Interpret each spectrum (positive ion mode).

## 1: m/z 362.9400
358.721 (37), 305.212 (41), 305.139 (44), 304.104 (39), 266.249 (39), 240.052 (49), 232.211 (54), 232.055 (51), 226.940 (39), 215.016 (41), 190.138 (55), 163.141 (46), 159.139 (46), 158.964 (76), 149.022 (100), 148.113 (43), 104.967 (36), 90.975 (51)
Likely inorganic or metal-containing ion. This scan alone may not settle the call. RT 593 s.

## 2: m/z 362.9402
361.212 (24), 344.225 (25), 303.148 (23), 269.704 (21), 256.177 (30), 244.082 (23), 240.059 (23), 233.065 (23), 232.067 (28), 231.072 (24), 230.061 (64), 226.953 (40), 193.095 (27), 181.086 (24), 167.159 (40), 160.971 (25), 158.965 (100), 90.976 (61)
Likely inorganic or metal-containing ion. This scan alone may not settle the call. RT 660 s.

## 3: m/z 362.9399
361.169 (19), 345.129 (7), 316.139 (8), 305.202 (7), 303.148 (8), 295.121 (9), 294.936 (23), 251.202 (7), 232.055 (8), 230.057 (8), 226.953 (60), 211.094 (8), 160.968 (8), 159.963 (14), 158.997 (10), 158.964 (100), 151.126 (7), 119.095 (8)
Likely inorganic or metal-containing ion. This scan alone may not settle the call. RT 693 s.

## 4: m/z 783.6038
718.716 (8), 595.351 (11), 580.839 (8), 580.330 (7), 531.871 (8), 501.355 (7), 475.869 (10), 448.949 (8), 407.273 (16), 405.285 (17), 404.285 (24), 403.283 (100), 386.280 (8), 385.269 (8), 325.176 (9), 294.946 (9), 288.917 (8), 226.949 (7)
Tentative composition C44H84N2O7P+. Another ion of the same compound would help confirm this. RT 485 s.

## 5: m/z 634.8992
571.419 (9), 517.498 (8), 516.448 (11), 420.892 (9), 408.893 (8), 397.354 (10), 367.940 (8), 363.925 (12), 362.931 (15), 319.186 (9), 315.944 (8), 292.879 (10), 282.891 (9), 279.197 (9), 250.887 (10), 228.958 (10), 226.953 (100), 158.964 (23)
Likely inorganic or metal-containing ion. This scan alone may not settle the call. RT 597 s.

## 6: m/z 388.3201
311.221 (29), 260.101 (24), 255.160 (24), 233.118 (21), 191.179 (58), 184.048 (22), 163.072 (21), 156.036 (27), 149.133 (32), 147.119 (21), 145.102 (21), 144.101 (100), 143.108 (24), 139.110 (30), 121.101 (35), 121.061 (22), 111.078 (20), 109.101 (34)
Tentative composition C25H42NO2+. RT 286 s.

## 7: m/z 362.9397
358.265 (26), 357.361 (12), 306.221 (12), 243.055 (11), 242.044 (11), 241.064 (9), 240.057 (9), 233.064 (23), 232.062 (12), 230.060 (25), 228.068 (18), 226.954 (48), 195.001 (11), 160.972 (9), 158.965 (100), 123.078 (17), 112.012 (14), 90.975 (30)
Likely inorganic or metal-containing ion. This scan alone may not settle the call. RT 727 s.

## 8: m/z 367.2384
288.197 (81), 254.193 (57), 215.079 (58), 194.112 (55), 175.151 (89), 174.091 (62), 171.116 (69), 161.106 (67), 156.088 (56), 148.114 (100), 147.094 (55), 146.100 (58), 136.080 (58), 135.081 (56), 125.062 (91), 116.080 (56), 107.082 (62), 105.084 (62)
Tentative composition C23H31N2O2+. This scan alone may not settle the call. Much of the strong signal is not assigned to this ion. RT 399 s.

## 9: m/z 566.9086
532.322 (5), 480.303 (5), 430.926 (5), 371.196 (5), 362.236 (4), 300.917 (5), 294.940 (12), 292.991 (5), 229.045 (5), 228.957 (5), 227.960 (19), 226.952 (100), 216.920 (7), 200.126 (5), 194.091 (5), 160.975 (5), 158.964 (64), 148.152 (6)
Likely inorganic or metal-containing ion. This scan alone may not settle the call. RT 734 s.

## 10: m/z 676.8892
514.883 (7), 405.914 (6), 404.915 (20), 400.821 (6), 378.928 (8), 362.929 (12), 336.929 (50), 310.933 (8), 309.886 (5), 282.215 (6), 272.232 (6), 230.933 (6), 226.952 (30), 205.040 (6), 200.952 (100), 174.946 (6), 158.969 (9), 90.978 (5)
Likely inorganic or metal-containing ion. This scan alone may not settle the call. RT 789 s.

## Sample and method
Source: Acropora yongei
MS platform: maXis
Study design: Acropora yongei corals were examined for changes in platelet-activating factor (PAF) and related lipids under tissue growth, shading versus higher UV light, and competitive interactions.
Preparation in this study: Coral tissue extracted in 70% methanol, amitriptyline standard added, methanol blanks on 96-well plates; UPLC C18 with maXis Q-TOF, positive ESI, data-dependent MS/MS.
Run details: method: C18 UPLC, positive ESI, maXis Q-TOF; material: coral tissue extract; extract: 70% methanol
Project: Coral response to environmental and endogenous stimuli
